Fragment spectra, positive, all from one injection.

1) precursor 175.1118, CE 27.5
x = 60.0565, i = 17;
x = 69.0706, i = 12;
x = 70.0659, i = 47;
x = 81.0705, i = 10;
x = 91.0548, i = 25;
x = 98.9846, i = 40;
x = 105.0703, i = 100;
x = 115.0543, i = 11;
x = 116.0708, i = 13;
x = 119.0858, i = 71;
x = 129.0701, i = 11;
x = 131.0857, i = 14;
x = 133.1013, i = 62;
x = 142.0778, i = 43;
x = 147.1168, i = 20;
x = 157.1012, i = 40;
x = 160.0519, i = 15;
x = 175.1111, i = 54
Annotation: Mass differences fit H2O to 157.1012, CO to 147.1168, C2H2O to 133.1013, C2H6O to 129.0701. Fragments with one fitting formula: 157.1012 C12H13+, 147.1168 C11H15+, 133.1013 C10H13+, 131.0857 C10H11+, 129.0701 C10H9+, 119.0858 C9H11+, 115.0543 C9H7+, 105.0703 C8H9+, 91.0548 C7H7+.

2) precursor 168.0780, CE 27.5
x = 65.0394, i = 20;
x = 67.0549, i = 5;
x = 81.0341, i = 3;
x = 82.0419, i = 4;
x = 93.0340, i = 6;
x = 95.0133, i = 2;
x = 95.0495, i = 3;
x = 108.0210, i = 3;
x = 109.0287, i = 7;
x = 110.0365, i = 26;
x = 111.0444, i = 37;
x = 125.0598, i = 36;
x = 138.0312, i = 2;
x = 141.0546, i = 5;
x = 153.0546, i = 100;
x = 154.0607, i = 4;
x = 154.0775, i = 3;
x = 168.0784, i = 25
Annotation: Fragments with one fitting formula: 153.0546 C8H9O3+, 141.0546 C7H9O3+, 125.0598 C7H9O2+, 111.0444 C6H7O2+, 109.0287 C6H5O2+, 93.0340 C6H5O+. Candidate ion formulas, none certain: C5H15NO3P+ (85% of fragment height).

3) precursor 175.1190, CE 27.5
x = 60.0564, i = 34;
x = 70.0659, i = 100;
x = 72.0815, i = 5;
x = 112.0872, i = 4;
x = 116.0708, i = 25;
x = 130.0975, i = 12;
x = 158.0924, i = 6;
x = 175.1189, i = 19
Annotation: Tentatively Arginine, NC(N)=NCCCC(N)C(=O)O (C6H14N4O2, [M+H]+). Likely class: Carboxylic acids and derivatives.
Peaks:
- 70.0659 C4H8N+
- 72.0815 C4H10N+
- 116.0708 C5H10NO2+ (loss of CH5N3)
- 130.0975 C5H12N3O+ (loss of CH3NO)
- 158.0924 C6H12N3O2+ (loss of NH3)
- 175.1189 C6H15N4O2+ (precursor)
Possible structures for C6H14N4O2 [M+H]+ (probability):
- Arginine, NC(N)=NCCCC(N)C(=O)O (0.69)
- something else (0.31)

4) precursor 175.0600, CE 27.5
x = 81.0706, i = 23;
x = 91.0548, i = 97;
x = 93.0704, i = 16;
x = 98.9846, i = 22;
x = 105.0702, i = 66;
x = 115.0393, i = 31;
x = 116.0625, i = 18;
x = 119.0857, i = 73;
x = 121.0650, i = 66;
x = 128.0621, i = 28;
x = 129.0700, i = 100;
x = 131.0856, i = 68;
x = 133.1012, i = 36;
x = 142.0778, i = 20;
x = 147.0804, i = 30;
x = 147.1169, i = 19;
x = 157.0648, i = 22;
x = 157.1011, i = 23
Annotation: Ion C7H11O5+, likely [M+H]+ of C7H10O5; structure open. Much of the strong signal is not assigned to this ion.

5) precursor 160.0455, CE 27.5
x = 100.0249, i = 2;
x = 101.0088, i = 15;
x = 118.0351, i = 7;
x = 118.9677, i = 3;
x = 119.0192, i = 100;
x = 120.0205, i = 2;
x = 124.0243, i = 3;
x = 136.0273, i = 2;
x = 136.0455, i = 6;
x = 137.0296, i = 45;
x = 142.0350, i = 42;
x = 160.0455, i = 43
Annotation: Probably not a sample metabolite as such: magnesium adduct ion, MgC4H10NO4+.

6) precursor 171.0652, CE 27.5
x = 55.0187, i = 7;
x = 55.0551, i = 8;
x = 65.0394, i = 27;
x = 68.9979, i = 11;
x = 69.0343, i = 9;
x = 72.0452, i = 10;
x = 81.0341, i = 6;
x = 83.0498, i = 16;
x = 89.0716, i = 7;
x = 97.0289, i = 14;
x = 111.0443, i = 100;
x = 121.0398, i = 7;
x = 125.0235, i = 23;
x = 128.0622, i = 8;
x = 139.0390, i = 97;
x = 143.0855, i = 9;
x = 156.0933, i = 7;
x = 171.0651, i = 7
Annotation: Ion C8H11O4+, likely [M+H]+ of C8H10O4; structure open.
Peaks:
- 55.0187 C3H3O+
- 55.0551 C4H7+
- 65.0394 C5H5+
- 68.9979 C3HO2+
- 69.0343 C4H5O+
- 81.0341 C5H5O+ (loss of C3H6O3)
- 83.0498 C5H7O+ (loss of C3H4O3)
- 97.0289 C5H5O2+ (loss of C3H6O2)
- 111.0443 C6H7O2+ (loss of C2H4O2)
- 125.0235 C6H5O3+ (loss of C2H6O)
- 139.0390 C7H7O3+ (loss of CH4O)
- 171.0651 C8H11O4+ (precursor)

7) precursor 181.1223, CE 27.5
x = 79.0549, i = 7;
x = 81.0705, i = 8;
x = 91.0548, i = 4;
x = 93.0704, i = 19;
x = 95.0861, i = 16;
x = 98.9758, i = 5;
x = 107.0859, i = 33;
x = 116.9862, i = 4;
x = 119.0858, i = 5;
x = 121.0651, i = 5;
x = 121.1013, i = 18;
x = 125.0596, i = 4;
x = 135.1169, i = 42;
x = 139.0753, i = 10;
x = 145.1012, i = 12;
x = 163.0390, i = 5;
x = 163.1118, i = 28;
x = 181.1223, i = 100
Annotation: Likely Dihydroactinidiolide, CC1(C)CCCC2(C)OC(=O)C=C12 (C11H16O2, [M+H]+).
Peaks:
- 79.0549 C6H7+
- 81.0705 C6H9+
- 91.0548 C7H7+ (loss of C4H10O2)
- 93.0704 C7H9+ (loss of C4H8O2)
- 95.0861 C7H11+ (loss of C4H6O2)
- 107.0859 C8H11+ (loss of C3H6O2)
- 119.0858 C9H11+ (loss of C2H6O2)
- 121.0651 C8H9O+ (loss of C3H8O)
- 121.1013 C9H13+ (loss of C2H4O2)
- 125.0596 C7H9O2+ (loss of C4H8)
- 135.1169 C10H15+ (loss of CH2O2)
- 139.0753 C8H11O2+ (loss of C3H6)
- 145.1012 C11H13+ (loss of 2 H2O)
- 163.1118 C11H15O+ (loss of H2O)
- 181.1223 C11H17O2+ (precursor)
Possible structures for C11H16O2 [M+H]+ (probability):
- Dihydroactinidiolide, CC1(C)CCCC2(C)OC(=O)C=C12 (0.82)
- something else (0.18)

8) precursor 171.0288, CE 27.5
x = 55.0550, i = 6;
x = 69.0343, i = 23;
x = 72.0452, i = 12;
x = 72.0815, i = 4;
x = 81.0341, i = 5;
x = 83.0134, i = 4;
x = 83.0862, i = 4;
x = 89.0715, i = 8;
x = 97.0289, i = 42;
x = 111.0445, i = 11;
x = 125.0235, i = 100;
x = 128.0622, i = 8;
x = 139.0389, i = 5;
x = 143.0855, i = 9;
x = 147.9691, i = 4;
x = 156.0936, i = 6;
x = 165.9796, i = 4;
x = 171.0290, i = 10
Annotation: Best ion formula, uncertain: C7H7O5+. The call may need more than this one scan.
Peaks:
- 55.0550 C4H7+
- 69.0343 C4H5O+
- 81.0341 C5H5O+ (loss of C2H2O4)
- 83.0134 C4H3O2+ (loss of C3H4O3)
- 97.0289 C5H5O2+ (loss of C2H2O3)
- 125.0235 C6H5O3+ (loss of CH2O2)
- 171.0290 C7H7O5+ (precursor)

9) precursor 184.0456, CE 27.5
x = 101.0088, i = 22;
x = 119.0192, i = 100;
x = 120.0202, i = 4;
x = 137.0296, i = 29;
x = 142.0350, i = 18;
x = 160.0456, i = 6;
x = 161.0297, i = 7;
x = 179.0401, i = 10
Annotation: Probably not a sample metabolite as such: magnesium adduct ion, MgC6H10NO4+.

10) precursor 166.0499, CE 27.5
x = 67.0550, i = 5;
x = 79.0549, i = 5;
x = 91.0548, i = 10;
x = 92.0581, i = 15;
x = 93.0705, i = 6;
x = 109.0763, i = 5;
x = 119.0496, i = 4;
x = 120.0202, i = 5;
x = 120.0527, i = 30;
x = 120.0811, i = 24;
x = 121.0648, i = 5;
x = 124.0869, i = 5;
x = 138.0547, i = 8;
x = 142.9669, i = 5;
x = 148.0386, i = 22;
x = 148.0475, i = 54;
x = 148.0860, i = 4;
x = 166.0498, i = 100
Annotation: Best ion formula, uncertain: C8H8NO3+. Much of the strong signal is not assigned to this ion.

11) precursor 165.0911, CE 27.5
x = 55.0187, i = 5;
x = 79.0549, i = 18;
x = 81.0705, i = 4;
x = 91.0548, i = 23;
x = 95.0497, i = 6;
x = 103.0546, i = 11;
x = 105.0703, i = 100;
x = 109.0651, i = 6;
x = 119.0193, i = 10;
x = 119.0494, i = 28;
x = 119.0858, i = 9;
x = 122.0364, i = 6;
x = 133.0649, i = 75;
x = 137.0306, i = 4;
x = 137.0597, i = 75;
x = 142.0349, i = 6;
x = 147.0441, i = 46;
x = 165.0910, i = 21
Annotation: Ion C10H13O2+, likely [M+H]+ of C10H12O2; structure open.
Peaks:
- 55.0187 C3H3O+
- 79.0549 C6H7+ (loss of C4H6O2)
- 81.0705 C6H9+ (loss of C4H4O2)
- 91.0548 C7H7+ (loss of C3H6O2)
- 95.0497 C6H7O+ (loss of C4H6O)
- 103.0546 C8H7+ (loss of C2H6O2)
- 105.0703 C8H9+ (loss of C2H4O2)
- 109.0651 C7H9O+ (loss of C3H4O)
- 119.0494 C8H7O+ (loss of C2H6O)
- 119.0858 C9H11+ (loss of CH2O2)
- 133.0649 C9H9O+ (loss of CH4O)
- 137.0597 C8H9O2+ (loss of C2H4)
- 165.0910 C10H13O2+ (precursor)
Possible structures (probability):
- Isoeugenol, CC=Cc1ccc(O)c(OC)c1 as [M+H]+ (0.14)
- 2-methoxy-5-[(E)-prop-1-enyl]phenol, CC=Cc1ccc(OC)c(O)c1 as [M+H]+ (0.04)
- 4-(1-hydroxypropyl)-2-methoxyphenol, CCC(O)c1ccc(O)c(OC)c1 as [M+H-H2O]+ (0.03)
- something else (0.79)

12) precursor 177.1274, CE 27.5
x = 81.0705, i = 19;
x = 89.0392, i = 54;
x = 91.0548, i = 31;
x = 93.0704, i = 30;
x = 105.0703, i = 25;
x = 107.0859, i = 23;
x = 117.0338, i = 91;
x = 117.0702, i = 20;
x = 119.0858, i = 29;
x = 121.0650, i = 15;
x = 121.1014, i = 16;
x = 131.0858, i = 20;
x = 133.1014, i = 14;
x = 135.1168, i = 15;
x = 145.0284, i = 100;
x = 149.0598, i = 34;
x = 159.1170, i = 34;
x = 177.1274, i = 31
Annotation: Ion formula C12H17O+; adduct and structure open.
Peaks:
- 81.0705 C6H9+ (loss of C6H8O)
- 89.0392 C7H5+ (loss of C5H12O)
- 91.0548 C7H7+ (loss of C5H10O)
- 93.0704 C7H9+ (loss of C5H8O)
- 105.0703 C8H9+ (loss of C4H8O)
- 107.0859 C8H11+ (loss of C4H6O)
- 117.0702 C9H9+ (loss of C3H8O)
- 119.0858 C9H11+ (loss of C3H6O)
- 121.0650 C8H9O+ (loss of C4H8)
- 121.1014 C9H13+ (loss of C3H4O)
- 131.0858 C10H11+ (loss of C2H6O)
- 133.1014 C10H13+ (loss of C2H4O)
- 135.1168 C10H15+ (loss of C2H2O)
- 159.1170 C12H15+ (loss of H2O)
- 177.1274 C12H17O+ (precursor)

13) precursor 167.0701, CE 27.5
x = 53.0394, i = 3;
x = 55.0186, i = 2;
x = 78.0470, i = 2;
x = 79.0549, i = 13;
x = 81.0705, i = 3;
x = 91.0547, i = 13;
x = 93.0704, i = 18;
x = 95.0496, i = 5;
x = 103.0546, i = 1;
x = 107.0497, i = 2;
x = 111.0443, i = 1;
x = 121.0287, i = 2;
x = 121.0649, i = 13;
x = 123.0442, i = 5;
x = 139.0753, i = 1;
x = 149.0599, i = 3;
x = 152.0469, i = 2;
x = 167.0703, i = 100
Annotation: Ion C9H11O3+, likely [M+H]+ of C9H10O3; structure open.
Peaks:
- 53.0394 C4H5+
- 55.0186 C3H3O+
- 78.0470 C6H6+•
- 79.0549 C6H7+ (loss of C3H4O3)
- 81.0705 C6H9+ (loss of C3H2O3)
- 91.0547 C7H7+ (loss of C2H4O3)
- 93.0704 C7H9+ (loss of C2H2O3)
- 95.0496 C6H7O+ (loss of C3H4O2)
- 103.0546 C8H7+ (loss of CH2O2 + H2O)
- 107.0497 C7H7O+ (loss of C2H4O2)
- 111.0443 C6H7O2+ (loss of C3H4O)
- 121.0287 C7H5O2+ (loss of C2H6O)
- 121.0649 C8H9O+ (loss of CH2O2)
- 123.0442 C7H7O2+ (loss of C2H4O)
- 139.0753 C8H11O2+ (loss of CO)
- 149.0599 C9H9O2+ (loss of H2O)
- 152.0469 C8H8O3+•
- 167.0703 C9H11O3+ (precursor)

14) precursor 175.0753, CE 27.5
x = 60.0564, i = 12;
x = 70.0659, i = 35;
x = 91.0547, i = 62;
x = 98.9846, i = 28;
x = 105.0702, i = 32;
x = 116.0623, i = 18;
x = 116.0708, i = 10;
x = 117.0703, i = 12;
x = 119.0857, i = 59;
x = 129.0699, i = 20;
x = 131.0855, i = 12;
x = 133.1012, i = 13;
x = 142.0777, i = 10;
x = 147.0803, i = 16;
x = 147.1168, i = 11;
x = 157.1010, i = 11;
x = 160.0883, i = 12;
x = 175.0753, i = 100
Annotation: Mass differences fit CO to 147.0803, CO2 to 131.0855, CH2O2 to 129.0699. Fragments with one fitting formula: 147.0803 C10H11O+, 131.0855 C10H11+, 129.0699 C10H9+, 119.0857 C9H11+, 117.0703 C9H9+, 105.0702 C8H9+, 91.0547 C7H7+.

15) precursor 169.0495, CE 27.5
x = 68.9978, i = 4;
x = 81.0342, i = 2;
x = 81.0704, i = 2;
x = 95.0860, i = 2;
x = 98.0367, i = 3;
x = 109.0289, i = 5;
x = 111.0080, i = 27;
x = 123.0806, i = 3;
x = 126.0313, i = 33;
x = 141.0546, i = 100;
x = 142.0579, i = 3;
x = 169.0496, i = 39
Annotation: Tentatively 2,6-Dimethoxyquinone, COC1=CC(=O)C=C(OC)C1=O (C8H8O4, [M+H]+).
Peaks:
- 109.0289 C6H5O2+ (loss of C2H4O2)
- 111.0080 C5H3O3+ (loss of C3H6O)
- 126.0313 C6H6O3+•
- 141.0546 C7H9O3+ (loss of CO)
- 169.0496 C8H9O4+ (precursor)
Possible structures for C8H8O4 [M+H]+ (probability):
- 2,6-Dimethoxyquinone, COC1=CC(=O)C=C(OC)C1=O (0.67)
- 2,5-Dimethoxy-1,4-benzoquinone, COC1=CC(=O)C(OC)=CC1=O (0.08)
- 4,5-dimethoxycyclohexa-3,5-diene-1,2-dione, COC1=CC(=O)C(=O)C=C1OC (0.07)
- 3,5-dimethoxycyclohexa-3,5-diene-1,2-dione, COC1=CC(=O)C(=O)C(OC)=C1 (0.03)
- something else (0.15)

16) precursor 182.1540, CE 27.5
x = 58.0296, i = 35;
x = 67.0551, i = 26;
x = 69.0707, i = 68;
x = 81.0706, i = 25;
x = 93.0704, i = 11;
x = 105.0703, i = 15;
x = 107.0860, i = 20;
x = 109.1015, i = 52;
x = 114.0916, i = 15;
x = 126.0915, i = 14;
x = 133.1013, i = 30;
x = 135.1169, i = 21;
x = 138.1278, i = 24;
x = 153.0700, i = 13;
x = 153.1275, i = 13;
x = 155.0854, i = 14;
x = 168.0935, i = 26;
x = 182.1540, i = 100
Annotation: Ion C11H20NO+, likely [M+H]+ of C11H19NO; structure open.
Peaks:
- 58.0296 C2H4NO+
- 67.0551 C5H7+
- 69.0707 C5H9+
- 81.0706 C6H9+
- 93.0704 C7H9+ (loss of C4H11NO)
- 105.0703 C8H9+ (loss of C3H11NO)
- 107.0860 C8H11+ (loss of C3H9NO)
- 109.1015 C8H13+ (loss of C3H7NO)
- 114.0916 C6H12NO+ (loss of C5H8)
- 126.0915 C7H12NO+ (loss of C4H8)
- 133.1013 C10H13+ (loss of CH7NO)
- 135.1169 C10H15+ (loss of CH5NO)
- 138.1278 C9H16N+ (loss of C2H4O)
- 153.1275 C10H17O+ (loss of CH3N)
- 182.1540 C11H20NO+ (precursor)

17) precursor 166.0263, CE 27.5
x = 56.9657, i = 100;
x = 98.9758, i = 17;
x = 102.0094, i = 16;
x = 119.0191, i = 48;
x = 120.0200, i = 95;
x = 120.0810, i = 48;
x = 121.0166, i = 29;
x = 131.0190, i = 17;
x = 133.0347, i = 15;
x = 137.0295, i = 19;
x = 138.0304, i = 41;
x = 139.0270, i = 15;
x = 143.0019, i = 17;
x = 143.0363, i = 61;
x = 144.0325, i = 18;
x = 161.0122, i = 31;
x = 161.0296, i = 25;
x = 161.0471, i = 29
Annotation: Mass differences fit CO to 138.0304, CH2O2 to 120.0200, CH2O2 + H2O to 102.0094. Fragments with one fitting formula: 138.0304 C5H4N3O2+.

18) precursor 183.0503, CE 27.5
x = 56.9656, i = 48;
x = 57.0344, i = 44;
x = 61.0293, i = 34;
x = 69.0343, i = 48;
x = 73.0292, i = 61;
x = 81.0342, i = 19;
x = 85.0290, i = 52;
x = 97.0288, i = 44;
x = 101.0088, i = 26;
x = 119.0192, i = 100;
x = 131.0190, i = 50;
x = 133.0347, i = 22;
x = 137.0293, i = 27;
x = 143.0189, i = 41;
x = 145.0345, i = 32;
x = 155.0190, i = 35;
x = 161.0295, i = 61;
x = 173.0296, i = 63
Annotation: Mass differences fit C2H4 to 155.0190.

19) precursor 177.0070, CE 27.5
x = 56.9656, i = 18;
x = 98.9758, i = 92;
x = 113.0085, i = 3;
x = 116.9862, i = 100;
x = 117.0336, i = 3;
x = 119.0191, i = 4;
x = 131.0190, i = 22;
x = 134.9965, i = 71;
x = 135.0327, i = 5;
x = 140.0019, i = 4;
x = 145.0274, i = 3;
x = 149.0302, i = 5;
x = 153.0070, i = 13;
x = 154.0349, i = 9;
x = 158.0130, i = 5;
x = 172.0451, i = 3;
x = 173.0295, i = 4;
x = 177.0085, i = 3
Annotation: Probably not a sample metabolite as such: calcium adduct ion, CaC4H9O5+.

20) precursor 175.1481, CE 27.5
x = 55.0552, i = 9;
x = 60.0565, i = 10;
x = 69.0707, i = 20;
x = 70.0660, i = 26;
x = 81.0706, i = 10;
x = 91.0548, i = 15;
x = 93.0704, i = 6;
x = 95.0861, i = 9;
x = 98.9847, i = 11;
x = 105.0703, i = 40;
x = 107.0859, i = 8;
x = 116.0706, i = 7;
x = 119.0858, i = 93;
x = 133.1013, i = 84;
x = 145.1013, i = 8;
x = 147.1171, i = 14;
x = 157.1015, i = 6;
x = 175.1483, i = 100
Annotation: Mass differences fit C2H4 to 147.1171, C3H6 to 133.1013, C4H8 to 119.0858. Fragments with one fitting formula: 147.1171 C11H15+, 145.1013 C11H13+, 133.1013 C10H13+, 119.0858 C9H11+, 107.0859 C8H11+, 105.0703 C8H9+, 95.0861 C7H11+, 93.0704 C7H9+.

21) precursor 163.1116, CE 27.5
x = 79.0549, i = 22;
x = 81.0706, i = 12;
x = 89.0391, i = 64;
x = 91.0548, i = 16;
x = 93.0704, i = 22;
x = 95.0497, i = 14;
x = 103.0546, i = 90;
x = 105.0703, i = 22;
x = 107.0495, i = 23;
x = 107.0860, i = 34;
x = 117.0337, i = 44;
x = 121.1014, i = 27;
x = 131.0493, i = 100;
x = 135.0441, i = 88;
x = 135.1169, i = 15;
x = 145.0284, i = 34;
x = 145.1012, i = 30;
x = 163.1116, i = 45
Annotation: Ion formula C11H15O+; adduct and structure open.
Peaks:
- 79.0549 C6H7+ (loss of C5H8O)
- 81.0706 C6H9+ (loss of C5H6O)
- 89.0391 C7H5+ (loss of C4H10O)
- 91.0548 C7H7+ (loss of C4H8O)
- 93.0704 C7H9+ (loss of C4H6O)
- 95.0497 C6H7O+ (loss of C5H8)
- 103.0546 C8H7+ (loss of C3H8O)
- 105.0703 C8H9+ (loss of C3H6O)
- 107.0495 C7H7O+ (loss of C4H8)
- 107.0860 C8H11+ (loss of C3H4O)
- 121.1014 C9H13+ (loss of C2H2O)
- 135.1169 C10H15+ (loss of CO)
- 145.1012 C11H13+ (loss of H2O)
- 163.1116 C11H15O+ (precursor)

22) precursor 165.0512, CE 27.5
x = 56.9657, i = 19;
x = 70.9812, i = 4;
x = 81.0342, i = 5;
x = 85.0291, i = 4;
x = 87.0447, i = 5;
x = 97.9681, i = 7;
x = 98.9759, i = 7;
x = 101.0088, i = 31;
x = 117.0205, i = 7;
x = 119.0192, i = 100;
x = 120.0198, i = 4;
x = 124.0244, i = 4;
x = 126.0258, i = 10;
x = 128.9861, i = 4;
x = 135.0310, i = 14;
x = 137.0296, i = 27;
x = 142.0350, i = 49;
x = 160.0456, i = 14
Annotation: Probably not a sample metabolite as such: magnesium adduct ion, MgC6H9N2O2+.

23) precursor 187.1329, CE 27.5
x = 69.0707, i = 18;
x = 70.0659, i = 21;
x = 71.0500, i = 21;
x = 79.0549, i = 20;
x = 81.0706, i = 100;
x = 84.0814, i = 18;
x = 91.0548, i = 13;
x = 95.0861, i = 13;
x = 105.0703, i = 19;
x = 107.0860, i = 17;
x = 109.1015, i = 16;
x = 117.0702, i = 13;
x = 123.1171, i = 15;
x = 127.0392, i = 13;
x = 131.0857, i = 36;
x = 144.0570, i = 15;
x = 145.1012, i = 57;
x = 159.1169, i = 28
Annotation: Mass differences fit CH2O2 + H2O to 123.1171. Fragments with one fitting formula: 123.1171 C9H15+, 109.1015 C8H13+, 95.0861 C7H11+.

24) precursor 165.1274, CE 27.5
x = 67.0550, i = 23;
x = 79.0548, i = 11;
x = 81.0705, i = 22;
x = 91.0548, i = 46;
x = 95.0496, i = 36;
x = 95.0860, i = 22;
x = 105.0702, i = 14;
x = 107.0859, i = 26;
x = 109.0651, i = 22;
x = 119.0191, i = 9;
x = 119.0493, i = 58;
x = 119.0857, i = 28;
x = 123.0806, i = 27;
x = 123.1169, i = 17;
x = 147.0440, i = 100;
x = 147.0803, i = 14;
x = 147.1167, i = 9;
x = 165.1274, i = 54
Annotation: Ion formula C11H17O+; adduct and structure open.
Peaks:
- 67.0550 C5H7+ (loss of C6H10O)
- 79.0548 C6H7+ (loss of C5H10O)
- 81.0705 C6H9+ (loss of C5H8O)
- 91.0548 C7H7+ (loss of C4H10O)
- 95.0496 C6H7O+ (loss of C5H10)
- 95.0860 C7H11+ (loss of C4H6O)
- 105.0702 C8H9+ (loss of C3H8O)
- 107.0859 C8H11+ (loss of C3H6O)
- 109.0651 C7H9O+ (loss of C4H8)
- 119.0857 C9H11+ (loss of C2H6O)
- 123.0806 C8H11O+ (loss of C3H6)
- 123.1169 C9H15+ (loss of C2H2O)
- 147.1167 C11H15+ (loss of H2O)
- 165.1274 C11H17O+ (precursor)

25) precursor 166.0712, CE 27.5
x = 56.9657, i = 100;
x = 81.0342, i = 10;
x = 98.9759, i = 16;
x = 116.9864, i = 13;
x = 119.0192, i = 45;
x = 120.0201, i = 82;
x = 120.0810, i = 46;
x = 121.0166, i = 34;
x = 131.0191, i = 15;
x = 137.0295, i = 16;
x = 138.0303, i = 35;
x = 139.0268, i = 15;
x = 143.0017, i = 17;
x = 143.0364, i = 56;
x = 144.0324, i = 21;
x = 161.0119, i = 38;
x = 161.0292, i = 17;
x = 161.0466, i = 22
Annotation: No confident match or formula.

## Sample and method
Source given for the study: Liriodendron chinense
Mass spectrometer: Q Exactive
Title: Reference metabolome of Liriodendron chinense, several tissues, redundant spectra removed
